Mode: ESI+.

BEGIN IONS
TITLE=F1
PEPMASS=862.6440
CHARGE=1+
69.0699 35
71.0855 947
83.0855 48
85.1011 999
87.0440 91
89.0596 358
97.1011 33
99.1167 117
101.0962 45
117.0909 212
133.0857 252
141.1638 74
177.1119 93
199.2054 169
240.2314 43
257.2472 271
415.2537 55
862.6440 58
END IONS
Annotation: Likely formula C43H88O15 ([M+NH4]+, ion C43H92NO15+). Estimated probability 0.75. Eluted at 482 s.
Peaks: 71.0855 C5H11+ | 83.0855 C6H11+ | 85.1011 C6H13+ | 87.0440 C4H7O2+ | 89.0596 C4H9O2+ | 99.1167 C7H15+ | 101.0962 C6H13O+ | 117.0909 C6H13O2+ | 133.0857 C6H13O3+ | 141.1638 C10H21+ | 177.1119 C8H17O4+ | 199.2054 C13H27O+ | 240.2314 C15H30NO+ | 257.2472 C16H33O2+ | 415.2537 C18H39O10+ | 862.6440 precursor
Structure candidates for C43H88O15 [M+NH4]+, most likely first: 0.15 CCCCCCCCCCCCOCC(C)OCC(C)OCC(C)OCCOCCOCCOCCOCCOCCOCCOCCOCCOCCOCCO (in silico) | 0.85 not listed

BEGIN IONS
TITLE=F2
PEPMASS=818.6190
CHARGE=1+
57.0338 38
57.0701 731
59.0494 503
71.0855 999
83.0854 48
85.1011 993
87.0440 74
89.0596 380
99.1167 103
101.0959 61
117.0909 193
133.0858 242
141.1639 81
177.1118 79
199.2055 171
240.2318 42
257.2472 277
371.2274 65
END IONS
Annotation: Likely formula C41H84O14 ([M+NH4]+, ion C41H88NO14+). Likely class: Organooxygen compounds. Estimated probability 0.83. Eluted at 484 s.
Peaks: 57.0701 C4H9+ | 59.0494 C3H7O+ | 71.0855 C5H11+ | 83.0854 C6H11+ | 85.1011 C6H13+ | 87.0440 C4H7O2+ | 89.0596 C4H9O2+ | 99.1167 C7H15+ | 101.0959 C6H13O+ | 117.0909 C6H13O2+ | 133.0858 C6H13O3+ | 141.1639 C10H21+ | 177.1118 C8H17O4+ | 199.2055 C13H27O+ | 240.2318 C15H30NO+ | 257.2472 C16H33O2+ | 371.2274 C16H35O9+
Structure candidates for C41H84O14 [M+NH4]+, most likely first: 0.21 CCCCCCCCCCOCC(C)OCC(C)OCC(C)OCC(C)OCC(C)OCCOCCOCCOCCOCCOCCOCCOCCO (in silico) | 0.79 not listed

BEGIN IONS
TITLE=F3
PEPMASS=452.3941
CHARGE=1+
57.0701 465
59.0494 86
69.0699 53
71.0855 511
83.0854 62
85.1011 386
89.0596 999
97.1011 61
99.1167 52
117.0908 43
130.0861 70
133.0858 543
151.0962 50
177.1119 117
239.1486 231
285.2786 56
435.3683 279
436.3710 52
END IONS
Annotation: Tentatively CCCCCCCCCCCCCCOCCOCCOCCOCCOCCO or a related isomer (C24H50O6, [M+NH4]+). Likely class: Organooxygen compounds. Estimated probability 0.54. Eluted at 489 s.
Peaks: 57.0701 C4H9+ | 59.0494 C3H7O+ | 69.0699 C5H9+ | 71.0855 C5H11+ | 83.0854 C6H11+ | 85.1011 C6H13+ | 97.1011 C7H13+ | 99.1167 C7H15+ | 117.0908 C6H13O2+ | 151.0962 C6H15O4+ | 239.1486 C10H23O6+ | 435.3683 C24H51O6+
Structure candidates for C24H50O6 [M+NH4]+, most likely first: 0.54 CCCCCCCCCCCCCCOCCOCCOCCOCCOCCO | 0.46 not listed

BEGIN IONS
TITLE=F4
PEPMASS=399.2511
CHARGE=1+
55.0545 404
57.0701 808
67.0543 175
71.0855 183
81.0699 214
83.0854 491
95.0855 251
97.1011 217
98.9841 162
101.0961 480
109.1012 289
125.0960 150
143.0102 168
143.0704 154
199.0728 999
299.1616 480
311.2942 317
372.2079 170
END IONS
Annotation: [M+H]+ of C18H39O7P; best candidate, uncertain: Tri(butoxyethyl)phosphate, CCCCOCCOP(=O)(OCCOCCCC)OCCOCCCC. Estimated probability 0.67. Eluted at 490 s.
Peaks: 55.0545 C4H7+ | 57.0701 C4H9+ | 67.0543 C5H7+ | 71.0855 C5H11+ | 81.0699 C6H9+ | 83.0854 C6H11+ | 95.0855 C7H11+ | 97.1011 C7H13+ | 98.9841 H4O4P+ | 101.0961 C6H13O+ | 109.1012 C8H13+ | 125.0960 C8H13O+ | 143.0102 C2H8O5P+ | 143.0704 C7H11O3+ | 199.0728 C6H16O5P+ | 299.1616 C12H28O6P+
Structure candidates for C18H39O7P [M+H]+, most likely first: 0.67 Tri(butoxyethyl)phosphate, CCCCOCCOP(=O)(OCCOCCCC)OCCOCCCC | 0.03 tris[2-(2-methylpropoxy)ethyl] phosphate, CC(C)COCCOP(=O)(OCCOCC(C)C)OCCOCC(C)C | 0.03 tris(2-butan-2-yloxyethyl) phosphate, CCC(C)OCCOP(=O)(OCCOC(C)CC)OCCOC(C)CC | 0.27 not listed

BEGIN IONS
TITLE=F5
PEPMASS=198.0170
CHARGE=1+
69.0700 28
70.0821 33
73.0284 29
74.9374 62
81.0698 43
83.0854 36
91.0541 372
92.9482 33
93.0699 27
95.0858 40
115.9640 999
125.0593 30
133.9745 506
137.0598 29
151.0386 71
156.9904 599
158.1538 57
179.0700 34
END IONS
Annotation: No confident formula. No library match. Eluted at 492 s.

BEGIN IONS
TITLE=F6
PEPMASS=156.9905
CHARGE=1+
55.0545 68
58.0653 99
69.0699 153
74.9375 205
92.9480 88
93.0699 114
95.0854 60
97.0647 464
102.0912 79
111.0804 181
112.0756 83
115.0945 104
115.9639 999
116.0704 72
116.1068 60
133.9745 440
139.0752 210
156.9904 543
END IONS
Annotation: Likely inorganic or metal-containing ion. A better scan would help confirm this. Estimated probability 0.78. Eluted at 492 s.

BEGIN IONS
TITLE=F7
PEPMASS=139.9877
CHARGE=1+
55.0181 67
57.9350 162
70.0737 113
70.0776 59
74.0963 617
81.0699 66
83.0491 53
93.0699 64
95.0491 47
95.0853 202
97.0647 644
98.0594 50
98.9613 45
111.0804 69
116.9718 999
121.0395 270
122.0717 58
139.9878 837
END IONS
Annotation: Likely inorganic or metal-containing ion. A better scan would help confirm this. Estimated probability 0.78. Eluted at 494 s.

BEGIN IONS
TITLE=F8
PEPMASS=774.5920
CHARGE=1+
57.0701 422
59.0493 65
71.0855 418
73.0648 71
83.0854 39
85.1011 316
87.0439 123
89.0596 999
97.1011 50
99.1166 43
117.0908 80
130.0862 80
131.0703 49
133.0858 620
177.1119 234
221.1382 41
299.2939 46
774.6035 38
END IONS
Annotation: Likely formula C39H80O13 ([M+NH4]+, ion C39H84NO13+). Estimated probability 0.79. Eluted at 496 s.
Peaks: 57.0701 C4H9+ | 59.0493 C3H7O+ | 71.0855 C5H11+ | 73.0648 C4H9O+ | 85.1011 C6H13+ | 87.0439 C4H7O2+ | 89.0596 C4H9O2+ | 97.1011 C7H13+ | 99.1166 C7H15+ | 117.0908 C6H13O2+ | 131.0703 C6H11O3+ | 133.0858 C6H13O3+ | 177.1119 C8H17O4+ | 221.1382 C10H21O5+ | 299.2939 C19H39O2+
Structure candidates for C39H80O13 [M+NH4]+, most likely first: 0.08 CCCCCCCCCCCCCCCOCCOCCOCCOCCOCCOCCOCCOCCOCCOCCOCCOCCO | 0.03 CCCCCCCCCCCCCOCC(C)OCC(C)OCCOCCOCCOCCOCCOCCOCCOCCOCCOCCO (in silico) | 0.03 CCCCCCCCCCCCOCC(C)OCC(C)OCC(C)OCCOCCOCCOCCOCCOCCOCCOCCOCCO (in silico) | 0.86 not listed

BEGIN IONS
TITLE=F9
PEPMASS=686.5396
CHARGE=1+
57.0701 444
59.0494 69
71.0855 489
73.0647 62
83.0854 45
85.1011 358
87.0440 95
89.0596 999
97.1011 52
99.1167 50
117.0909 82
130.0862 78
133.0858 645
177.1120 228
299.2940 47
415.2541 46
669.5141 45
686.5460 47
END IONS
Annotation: Tentatively CCCCCCCCCCCCCCCOCCOCCOCCOCCOCCOCCOCCOCCOCCOCCO or a related isomer (C35H72O11, [M+NH4]+). Likely class: Organooxygen compounds. Estimated probability 0.52. Eluted at 500 s.
Peaks: 57.0701 C4H9+ | 59.0494 C3H7O+ | 71.0855 C5H11+ | 73.0647 C4H9O+ | 83.0854 C6H11+ | 85.1011 C6H13+ | 87.0440 C4H7O2+ | 89.0596 C4H9O2+ | 97.1011 C7H13+ | 99.1167 C7H15+ | 117.0909 C6H13O2+ | 133.0858 C6H13O3+ | 177.1120 C8H17O4+ | 299.2940 C19H39O2+ | 415.2541 C18H39O10+ | 669.5141 C35H73O11+ | 686.5460 precursor
Structure candidates for C35H72O11 [M+NH4]+, most likely first: 0.40 CCCCCCCCCCCCCCCOCCOCCOCCOCCOCCOCCOCCOCCOCCOCCO | 0.60 not listed

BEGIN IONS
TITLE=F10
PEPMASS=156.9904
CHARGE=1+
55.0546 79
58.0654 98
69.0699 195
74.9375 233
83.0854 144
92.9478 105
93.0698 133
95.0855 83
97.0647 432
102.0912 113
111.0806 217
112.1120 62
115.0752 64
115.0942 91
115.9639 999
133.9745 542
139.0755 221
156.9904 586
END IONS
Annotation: No confident formula. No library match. Eluted at 503 s.

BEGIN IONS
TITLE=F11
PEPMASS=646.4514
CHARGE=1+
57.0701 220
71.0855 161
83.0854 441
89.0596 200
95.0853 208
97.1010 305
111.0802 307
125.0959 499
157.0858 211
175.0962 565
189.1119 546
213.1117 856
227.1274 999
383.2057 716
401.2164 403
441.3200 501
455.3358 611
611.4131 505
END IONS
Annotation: Best ion formula, uncertain: C34H64NO10+. Eluted at 504 s.
Peaks: 57.0701 C4H9+ | 71.0855 C5H11+ | 83.0854 C6H11+ | 95.0853 C7H11+ | 97.1010 C7H13+ | 111.0802 C7H11O+ | 125.0959 C8H13O+ | 157.0858 C8H13O3+ | 175.0962 C8H15O4+ | 189.1119 C9H17O4+ | 213.1117 C11H17O4+ | 227.1274 C12H19O4+ | 401.2164 C20H33O8+ | 441.3200 C25H45O6+ | 455.3358 C26H47O6+ | 611.4131 C34H59O9+

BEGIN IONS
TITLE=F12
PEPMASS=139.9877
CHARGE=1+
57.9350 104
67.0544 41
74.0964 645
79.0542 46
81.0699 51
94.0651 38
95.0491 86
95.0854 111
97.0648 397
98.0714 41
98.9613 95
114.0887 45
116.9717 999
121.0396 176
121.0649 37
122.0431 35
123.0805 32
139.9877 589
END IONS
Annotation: Likely inorganic or metal-containing ion. A better scan would help confirm this. Estimated probability 0.78. Eluted at 505 s.

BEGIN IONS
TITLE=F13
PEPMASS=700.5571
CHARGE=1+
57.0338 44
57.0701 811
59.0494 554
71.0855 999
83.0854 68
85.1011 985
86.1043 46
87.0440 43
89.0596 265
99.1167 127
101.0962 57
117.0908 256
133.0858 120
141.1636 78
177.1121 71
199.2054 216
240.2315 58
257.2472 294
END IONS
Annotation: Likely formula C36H74O11 ([M+NH4]+, ion C36H78NO11+). Likely class: Organooxygen compounds. Estimated probability 0.94. Eluted at 507 s.
Peaks: 57.0338 C3H5O+ | 57.0701 C4H9+ | 59.0494 C3H7O+ | 71.0855 C5H11+ | 83.0854 C6H11+ | 85.1011 C6H13+ | 87.0440 C4H7O2+ | 89.0596 C4H9O2+ | 99.1167 C7H15+ | 101.0962 C6H13O+ | 117.0908 C6H13O2+ | 133.0858 C6H13O3+ | 141.1636 C10H21+ | 177.1121 C8H17O4+ | 199.2054 C13H27O+ | 240.2315 C15H30NO+ | 257.2472 C16H33O2+
Structure candidates for C36H74O11 [M+NH4]+, most likely first: 0.30 CCCCCCCCCCCCOCC(C)OCC(C)OCC(C)OCC(C)OCCOCCOCCOCCOCCOCCO | 0.70 not listed

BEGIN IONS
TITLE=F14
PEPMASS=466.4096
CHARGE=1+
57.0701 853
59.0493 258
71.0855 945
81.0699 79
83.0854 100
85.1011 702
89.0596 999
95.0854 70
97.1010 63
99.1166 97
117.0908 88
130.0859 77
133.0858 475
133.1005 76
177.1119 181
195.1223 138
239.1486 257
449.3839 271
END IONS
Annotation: Tentatively CCCCCCCCCCCCCCCOCCOCCOCCOCCOCCO or a related isomer (C25H52O6, [M+NH4]+). Likely class: Organooxygen compounds. Estimated probability 0.51. Eluted at 510 s.
Peaks: 57.0701 C4H9+ | 59.0493 C3H7O+ | 71.0855 C5H11+ | 81.0699 C6H9+ | 83.0854 C6H11+ | 85.1011 C6H13+ | 95.0854 C7H11+ | 97.1010 C7H13+ | 99.1166 C7H15+ | 117.0908 C6H13O2+ | 133.1005 C10H13+ | 195.1223 C8H19O5+ | 239.1486 C10H23O6+ | 449.3839 C25H53O6+
Structure candidates for C25H52O6 [M+NH4]+, most likely first: 0.13 CCCCCCCCCCCCCCCOCCOCCOCCOCCOCCO | 0.05 CCCCCCCCCCCCCOCC(C)OCC(C)OCCOCCOCCO | 0.82 not listed

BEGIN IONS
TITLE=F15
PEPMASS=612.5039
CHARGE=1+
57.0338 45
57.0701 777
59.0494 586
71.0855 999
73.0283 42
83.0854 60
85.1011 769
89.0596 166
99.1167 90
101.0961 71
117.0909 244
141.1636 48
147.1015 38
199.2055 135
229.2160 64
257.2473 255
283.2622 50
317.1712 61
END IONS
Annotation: Tentatively CCCCCCCCCCCCOCC(C)OCC(C)OCC(C)OCC(C)OCCOCCOCCOCCO or a related isomer (C32H66O9, [M+NH4]+). Likely class: Organooxygen compounds. Estimated probability 0.55. Eluted at 510 s.
Peaks: 57.0338 C3H5O+ | 57.0701 C4H9+ | 59.0494 C3H7O+ | 71.0855 C5H11+ | 73.0283 C3H5O2+ | 83.0854 C6H11+ | 85.1011 C6H13+ | 99.1167 C7H15+ | 101.0961 C6H13O+ | 117.0909 C6H13O2+ | 141.1636 C10H21+ | 199.2055 C13H27O+ | 229.2160 C14H29O2+ | 257.2473 C16H33O2+ | 283.2622 C18H35O2+
Structure candidates for C32H66O9 [M+NH4]+, most likely first: 0.55 CCCCCCCCCCCCOCC(C)OCC(C)OCC(C)OCC(C)OCCOCCOCCOCCO | 0.45 not listed

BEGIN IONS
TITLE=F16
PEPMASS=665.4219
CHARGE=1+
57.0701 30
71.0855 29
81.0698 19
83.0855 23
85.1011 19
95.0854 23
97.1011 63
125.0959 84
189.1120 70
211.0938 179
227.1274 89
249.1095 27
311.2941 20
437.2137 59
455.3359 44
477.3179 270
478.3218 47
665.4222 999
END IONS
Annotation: Best ion formula, uncertain: C35H62NaO10+. Eluted at 512 s.
Peaks: 57.0701 C4H9+ | 71.0855 C5H11+ | 81.0698 C6H9+ | 83.0855 C6H11+ | 85.1011 C6H13+ | 95.0854 C7H11+ | 97.1011 C7H13+ | 125.0959 C8H13O+ | 189.1120 C9H17O4+ | 211.0938 C9H16NaO4+ | 227.1274 C12H19O4+ | 249.1095 C12H18NaO4+ | 311.2941 C20H39O2+ | 437.2137 C21H34NaO8+ | 455.3359 C26H47O6+ | 477.3179 C26H46NaO6+ | 665.4222 precursor

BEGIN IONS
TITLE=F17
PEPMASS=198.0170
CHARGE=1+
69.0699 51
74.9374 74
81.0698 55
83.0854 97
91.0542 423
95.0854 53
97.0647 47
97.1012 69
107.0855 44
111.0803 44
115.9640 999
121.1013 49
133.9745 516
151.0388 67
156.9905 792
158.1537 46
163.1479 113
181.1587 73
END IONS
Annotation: No confident formula. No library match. Eluted at 513 s.

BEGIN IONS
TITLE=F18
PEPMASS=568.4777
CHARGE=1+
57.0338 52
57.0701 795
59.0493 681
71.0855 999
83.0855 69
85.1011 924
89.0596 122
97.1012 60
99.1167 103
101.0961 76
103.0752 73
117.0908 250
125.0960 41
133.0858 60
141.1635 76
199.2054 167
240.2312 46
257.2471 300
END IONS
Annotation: Tentatively CCCCCCCCCCCCOCC(C)OCC(C)OCC(C)OCC(C)OCCOCCOCCO or a related isomer (C30H62O8, [M+NH4]+). Likely class: Organooxygen compounds. Estimated probability 0.51. Eluted at 513 s.
Peaks: 57.0338 C3H5O+ | 57.0701 C4H9+ | 59.0493 C3H7O+ | 71.0855 C5H11+ | 83.0855 C6H11+ | 85.1011 C6H13+ | 97.1012 C7H13+ | 99.1167 C7H15+ | 101.0961 C6H13O+ | 103.0752 C5H11O2+ | 117.0908 C6H13O2+ | 125.0960 C8H13O+ | 141.1635 C10H21+ | 199.2054 C13H27O+ | 240.2312 C15H30NO+ | 257.2471 C16H33O2+
Structure candidates for C30H62O8 [M+NH4]+, most likely first: 0.21 CCCCCCCCCCCCOCC(C)OCC(C)OCC(C)OCC(C)OCCOCCOCCO | 0.14 CCCCCCCCCCCCCOCC(C)OCC(C)OCC(C)OCCOCCOCCOCCO | 0.65 not listed

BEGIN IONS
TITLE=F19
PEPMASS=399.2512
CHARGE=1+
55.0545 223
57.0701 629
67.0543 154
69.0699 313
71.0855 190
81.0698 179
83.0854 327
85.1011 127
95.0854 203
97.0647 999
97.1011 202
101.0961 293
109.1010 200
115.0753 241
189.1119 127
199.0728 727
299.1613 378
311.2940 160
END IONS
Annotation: [M+H]+ of C18H39O7P; best candidate, uncertain: Tri(butoxyethyl)phosphate, CCCCOCCOP(=O)(OCCOCCCC)OCCOCCCC. A better scan would help confirm this. Estimated probability 0.51. Eluted at 514 s.
Peaks: 55.0545 C4H7+ | 57.0701 C4H9+ | 67.0543 C5H7+ | 69.0699 C5H9+ | 71.0855 C5H11+ | 81.0698 C6H9+ | 83.0854 C6H11+ | 85.1011 C6H13+ | 95.0854 C7H11+ | 97.0647 C6H9O+ | 97.1011 C7H13+ | 101.0961 C6H13O+ | 109.1010 C8H13+ | 115.0753 C6H11O2+ | 189.1119 C9H17O4+ | 199.0728 C6H16O5P+ | 299.1613 C12H28O6P+
Structure candidates for C18H39O7P [M+H]+, most likely first: 0.51 Tri(butoxyethyl)phosphate, CCCCOCCOP(=O)(OCCOCCCC)OCCOCCCC | 0.49 not listed

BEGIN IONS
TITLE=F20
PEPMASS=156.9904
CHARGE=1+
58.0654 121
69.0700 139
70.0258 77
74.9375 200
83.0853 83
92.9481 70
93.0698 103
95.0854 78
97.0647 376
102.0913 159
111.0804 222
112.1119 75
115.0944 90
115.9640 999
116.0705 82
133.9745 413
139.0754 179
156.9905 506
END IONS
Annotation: Likely inorganic or metal-containing ion. A better scan would help confirm this. Estimated probability 0.78. Eluted at 516 s.

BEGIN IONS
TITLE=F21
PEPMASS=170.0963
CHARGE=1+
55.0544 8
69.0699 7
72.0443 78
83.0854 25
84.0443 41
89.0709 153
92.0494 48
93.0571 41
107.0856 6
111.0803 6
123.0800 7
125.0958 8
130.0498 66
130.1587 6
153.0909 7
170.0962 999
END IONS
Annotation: The ion is C12H12N+. Eluted at 520 s.

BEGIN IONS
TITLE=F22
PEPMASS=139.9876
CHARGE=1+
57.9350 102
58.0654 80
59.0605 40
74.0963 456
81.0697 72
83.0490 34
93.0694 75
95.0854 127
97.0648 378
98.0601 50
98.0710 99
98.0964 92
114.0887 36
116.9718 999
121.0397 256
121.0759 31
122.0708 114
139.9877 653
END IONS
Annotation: Likely inorganic or metal-containing ion. A better scan would help confirm this. Estimated probability 0.78. Eluted at 527 s.

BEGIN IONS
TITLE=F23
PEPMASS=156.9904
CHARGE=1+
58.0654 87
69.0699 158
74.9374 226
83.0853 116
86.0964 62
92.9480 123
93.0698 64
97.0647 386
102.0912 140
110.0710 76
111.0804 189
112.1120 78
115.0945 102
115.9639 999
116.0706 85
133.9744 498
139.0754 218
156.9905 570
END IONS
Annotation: Likely inorganic or metal-containing ion. A better scan would help confirm this. Estimated probability 0.78. Eluted at 529 s.

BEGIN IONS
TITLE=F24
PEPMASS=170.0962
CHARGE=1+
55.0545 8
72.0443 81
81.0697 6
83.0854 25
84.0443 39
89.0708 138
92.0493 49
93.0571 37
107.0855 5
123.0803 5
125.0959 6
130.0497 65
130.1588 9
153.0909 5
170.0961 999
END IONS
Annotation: The ion is C12H12N+. May be an in-source fragment. Eluted at 532 s.

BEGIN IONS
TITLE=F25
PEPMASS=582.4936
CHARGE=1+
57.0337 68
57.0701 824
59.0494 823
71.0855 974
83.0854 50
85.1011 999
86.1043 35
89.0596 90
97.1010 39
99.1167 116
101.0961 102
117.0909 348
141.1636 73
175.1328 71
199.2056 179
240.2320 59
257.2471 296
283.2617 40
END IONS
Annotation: Tentatively CCCCCCCCCCCCOCC(C)OCC(C)OCC(C)OCC(C)OCC(C)OCCOCCO or a related isomer (C31H64O8, [M+NH4]+). Likely class: Organooxygen compounds. Estimated probability 0.51. Eluted at 533 s.
Peaks: 57.0337 C3H5O+ | 57.0701 C4H9+ | 59.0494 C3H7O+ | 71.0855 C5H11+ | 83.0854 C6H11+ | 85.1011 C6H13+ | 99.1167 C7H15+ | 101.0961 C6H13O+ | 117.0909 C6H13O2+ | 141.1636 C10H21+ | 175.1328 C9H19O3+ | 199.2056 C13H27O+ | 240.2320 C15H30NO+ | 257.2471 C16H33O2+
Structure candidates for C31H64O8 [M+NH4]+, most likely first: 0.11 CCCCCCCCCCOCC(C)OCC(C)OCC(C)OCC(C)OCC(C)OCC(C)OCC(C)O (in silico) | 0.06 CCCCCCCCCCCCOCC(C)OCC(C)OCC(C)OCC(C)OCC(C)OCCOCCO | 0.05 CCCCCCCCCCCCCOCC(C)OCC(C)OCC(C)OCC(C)OCCOCCOCCO | 0.78 not listed

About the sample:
Source given for the study: built environment
MS platform: Q Exactive
Sample: setting: research building; surface location: microwave_table; extract: 50% ethanol; method: C18 positive ESI Q Exactive Plus; material: plastic surface swab
Data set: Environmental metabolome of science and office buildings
Tags: built environment
